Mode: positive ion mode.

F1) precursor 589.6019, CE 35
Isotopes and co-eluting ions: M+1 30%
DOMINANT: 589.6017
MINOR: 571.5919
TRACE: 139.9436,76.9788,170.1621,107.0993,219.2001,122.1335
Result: Mass differences fit H2O to 571.5919. Tentative formulas, best first: C39H77N2O+, score 0.68. Top candidate: [M+H]+ of C39H76N2O. Observed at 588 s.

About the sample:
Sample origin: Homo sapiens
MS platform: Obitrap ID-X Tribrid
Material: tibial bone
Method: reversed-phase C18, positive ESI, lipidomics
Clinical group: deceased body donor
Time: 219 days post-mortem
Decomposition stage: Skeletonised
Study: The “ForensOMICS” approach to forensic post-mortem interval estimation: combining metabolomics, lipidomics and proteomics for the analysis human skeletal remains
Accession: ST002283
